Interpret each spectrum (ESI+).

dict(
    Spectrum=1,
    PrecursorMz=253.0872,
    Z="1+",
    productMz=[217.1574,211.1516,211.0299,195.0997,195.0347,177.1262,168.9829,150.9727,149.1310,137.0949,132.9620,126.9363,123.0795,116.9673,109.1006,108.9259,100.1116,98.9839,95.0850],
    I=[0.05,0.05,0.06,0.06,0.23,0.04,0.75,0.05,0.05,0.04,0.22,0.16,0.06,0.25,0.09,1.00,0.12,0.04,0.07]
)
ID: By mass alone: 149.1310 C11H17+, 123.0795 C8H11O+, 109.1006 C8H13+, 95.0850 C7H11+. No formula scored well. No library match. RT = 3630 s

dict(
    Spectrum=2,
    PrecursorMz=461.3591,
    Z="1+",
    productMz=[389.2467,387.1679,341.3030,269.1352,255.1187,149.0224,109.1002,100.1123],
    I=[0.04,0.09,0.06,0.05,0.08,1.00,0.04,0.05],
    ann=["","","C21H41O3+ (loss of C8H8O)","","","C8H5O3+","C8H13+",""]
)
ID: C29H49O4+; most likely C29H48O4 as [M+H]+. No structure assigned. RT = 3641 s.
Candidates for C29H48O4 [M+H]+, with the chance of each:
  1-O-decyl 2-O-undecyl benzene-1,2-dicarboxylate, CCCCCCCCCCCOC(=O)c1ccccc1C(=O)OCCCCCCCCCC, p=0.16
  2-henicosoxycarbonylbenzoic acid, CCCCCCCCCCCCCCCCCCCCCOC(=O)c1ccccc1C(=O)O, p=0.10
  2-O-heptan-2-yl 1-O-tetradecyl benzene-1,2-dicarboxylate, CCCCCCCCCCCCCCOC(=O)c1ccccc1C(=O)OC(C)CCCCC, p=0.03
  none of these, p=0.71

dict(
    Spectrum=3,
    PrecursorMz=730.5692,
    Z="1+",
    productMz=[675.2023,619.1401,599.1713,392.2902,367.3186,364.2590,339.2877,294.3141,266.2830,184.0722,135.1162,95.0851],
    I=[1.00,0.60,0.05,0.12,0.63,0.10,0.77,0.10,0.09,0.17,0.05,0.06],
    ann=["","","","C20H43NO4P+","C23H43O3+","C18H39NO4P+","C21H39O3+","C20H40N+","C18H36N+","C5H15NO4P+","C10H15+","C7H11+"]
)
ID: Ion formula C41H81NO7P+; adduct and structure open. RT = 3646 s

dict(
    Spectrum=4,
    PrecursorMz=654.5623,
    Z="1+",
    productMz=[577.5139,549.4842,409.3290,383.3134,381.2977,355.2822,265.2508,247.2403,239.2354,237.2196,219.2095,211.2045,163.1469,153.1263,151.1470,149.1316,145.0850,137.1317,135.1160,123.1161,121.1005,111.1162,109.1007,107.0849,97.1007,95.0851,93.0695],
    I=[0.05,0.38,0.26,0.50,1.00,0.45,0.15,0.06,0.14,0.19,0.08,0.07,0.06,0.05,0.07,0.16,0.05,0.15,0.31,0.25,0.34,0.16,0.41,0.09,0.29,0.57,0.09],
    ann=["C37H69O4+ (loss of C2H7NO2)","C35H65O4+ (loss of C4H11NO2)","C25H45O4+","C23H43O4+","C23H41O4+","C21H39O4+","C18H33O+","C18H31+","C16H31O+","C16H29O+","C16H27+","C14H27O+","C12H19+","C10H17O+","C11H19+","C11H17+","C7H13O3+","C10H17+","C10H15+","C9H15+","C9H13+","C8H15+","C8H13+","C8H11+","C7H13+","C7H11+","C7H9+"]
)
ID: Tentative composition C39H76NO6+. RT = 3658 s

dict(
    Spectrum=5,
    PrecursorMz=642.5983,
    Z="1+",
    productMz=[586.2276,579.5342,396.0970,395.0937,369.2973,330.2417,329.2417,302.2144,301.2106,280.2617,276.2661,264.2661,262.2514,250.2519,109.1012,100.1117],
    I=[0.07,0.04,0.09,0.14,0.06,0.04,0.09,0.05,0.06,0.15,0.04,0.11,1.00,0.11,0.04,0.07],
    ann=["","","","","","","","","","C18H34NO+","C19H34N+","C18H34N+","C18H32N+","C17H32N+","C8H13+","C6H14N+"]
)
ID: Tentative composition C39H80NO5+. A better scan would help confirm this. RT = 3686 s

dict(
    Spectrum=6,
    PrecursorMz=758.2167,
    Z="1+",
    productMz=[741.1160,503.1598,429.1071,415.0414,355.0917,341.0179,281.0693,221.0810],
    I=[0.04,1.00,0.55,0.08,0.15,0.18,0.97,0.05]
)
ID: Likely siloxane background ion. A better scan would help confirm this. RT = 3693 s

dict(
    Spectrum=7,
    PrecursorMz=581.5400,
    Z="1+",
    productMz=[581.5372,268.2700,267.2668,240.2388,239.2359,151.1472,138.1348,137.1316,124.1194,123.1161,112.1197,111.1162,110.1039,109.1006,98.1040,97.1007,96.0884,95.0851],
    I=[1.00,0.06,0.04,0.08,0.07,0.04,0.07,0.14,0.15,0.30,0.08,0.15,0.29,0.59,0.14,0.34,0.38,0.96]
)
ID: By mass alone: 137.1316 C10H17+, 123.1161 C9H15+, 111.1162 C8H15+, 109.1006 C8H13+, 97.1007 C7H13+, 95.0851 C7H11+. No formula scored well. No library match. RT = 3698 s

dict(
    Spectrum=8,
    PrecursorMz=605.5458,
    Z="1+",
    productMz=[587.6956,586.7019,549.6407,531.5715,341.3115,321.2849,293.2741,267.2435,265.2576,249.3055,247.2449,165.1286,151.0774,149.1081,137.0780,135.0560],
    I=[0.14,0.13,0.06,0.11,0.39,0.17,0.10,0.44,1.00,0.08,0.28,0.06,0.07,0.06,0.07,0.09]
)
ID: Tentative composition C39H73O4+. RT = 3704 s

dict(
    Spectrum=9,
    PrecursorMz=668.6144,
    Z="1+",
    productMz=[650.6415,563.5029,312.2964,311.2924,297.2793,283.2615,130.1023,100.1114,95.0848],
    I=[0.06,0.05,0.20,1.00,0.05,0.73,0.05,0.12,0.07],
    ann=["","","","C20H39O2+","","C18H35O2+","","","C7H11+"]
)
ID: Tentative composition C41H82NO5+. RT = 3704 s

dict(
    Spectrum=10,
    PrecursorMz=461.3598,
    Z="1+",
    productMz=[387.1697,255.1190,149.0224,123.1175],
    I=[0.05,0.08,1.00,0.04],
    ann=["","","C8H5O3+",""]
)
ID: C29H49O4+; most likely C29H48O4 as [M+H]+. No structure assigned. RT = 3707 s.
Candidates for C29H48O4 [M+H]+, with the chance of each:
  1-O-decyl 2-O-undecyl benzene-1,2-dicarboxylate, CCCCCCCCCCCOC(=O)c1ccccc1C(=O)OCCCCCCCCCC, p=0.16
  2-henicosoxycarbonylbenzoic acid, CCCCCCCCCCCCCCCCCCCCCOC(=O)c1ccccc1C(=O)O, p=0.10
  2-O-heptan-2-yl 1-O-tetradecyl benzene-1,2-dicarboxylate, CCCCCCCCCCCCCCOC(=O)c1ccccc1C(=O)OC(C)CCCCC, p=0.03
  none of these, p=0.71

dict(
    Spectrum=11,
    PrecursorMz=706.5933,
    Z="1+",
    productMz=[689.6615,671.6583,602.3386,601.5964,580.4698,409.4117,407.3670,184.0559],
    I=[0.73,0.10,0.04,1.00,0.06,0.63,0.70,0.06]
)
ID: Ion formula C43H80NO6+; adduct and structure open. A better scan would help confirm this. RT = 3710 s

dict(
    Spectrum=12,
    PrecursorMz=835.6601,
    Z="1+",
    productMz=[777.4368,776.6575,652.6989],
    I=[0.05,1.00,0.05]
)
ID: Ion formula C47H93N2NaO6P+; adduct and structure open. A better scan would help confirm this. RT = 3715 s

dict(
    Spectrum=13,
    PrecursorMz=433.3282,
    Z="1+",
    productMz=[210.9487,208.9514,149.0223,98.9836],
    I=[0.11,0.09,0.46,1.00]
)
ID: Tentative composition C27H45O4+. Much of the strong signal is not assigned to this ion. RT = 3717 s

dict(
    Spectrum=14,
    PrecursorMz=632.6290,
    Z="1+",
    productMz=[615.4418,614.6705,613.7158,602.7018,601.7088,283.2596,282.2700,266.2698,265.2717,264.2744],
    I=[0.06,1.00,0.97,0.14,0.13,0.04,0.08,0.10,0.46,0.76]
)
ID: Ion formula C42H82NO2+; adduct and structure open. A better scan would help confirm this. Much of the strong signal is not assigned to this ion. RT = 3722 s

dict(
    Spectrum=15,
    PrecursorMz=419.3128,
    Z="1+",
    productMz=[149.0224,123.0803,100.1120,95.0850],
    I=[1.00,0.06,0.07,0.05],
    ann=["C8H5O3+","C8H11O+","","C7H11+"]
)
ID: C26H43O4+; most likely C26H42O4 as [M+H]+. No structure assigned. RT = 3761 s.
Candidates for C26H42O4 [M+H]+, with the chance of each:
  Diisononyl phthalate, CC(C)CCCCCCOC(=O)c1ccccc1C(=O)OCCCCCCC(C)C, p=0.09
  Octyl decyl phthalate, CCCCCCCCCCOC(=O)c1ccccc1C(=O)OCCCCCCCC, p=0.06
  Dinonyl phthalate, CCCCCCCCCOC(=O)c1ccccc1C(=O)OCCCCCCCCC, p=0.04
  Di(2-nonyl) phthalate, CCCCCCCC(C)OC(=O)c1ccccc1C(=O)OC(C)CCCCCCC, p=0.04
  none of these, p=0.77

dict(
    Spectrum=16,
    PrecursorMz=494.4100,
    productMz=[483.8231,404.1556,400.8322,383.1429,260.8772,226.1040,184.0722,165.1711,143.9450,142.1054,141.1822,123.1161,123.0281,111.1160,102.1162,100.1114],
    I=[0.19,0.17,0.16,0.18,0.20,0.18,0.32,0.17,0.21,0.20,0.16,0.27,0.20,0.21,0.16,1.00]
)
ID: By mass alone: 123.1161 C9H15+, 111.1160 C8H15+, 100.1114 C6H14N+. No formula scored well. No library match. RT = 3762 s

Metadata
Organism or sample type: Mus musculus
Mass spectrometer: LTQ Orbitrap Velos
Treatment: mock infection (PBS)
Material: lung
Method: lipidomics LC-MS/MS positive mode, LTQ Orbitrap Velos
Time: 2 days
Project: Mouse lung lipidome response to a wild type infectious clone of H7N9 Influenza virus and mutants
Keywords: omics, lipidomics, H7N9
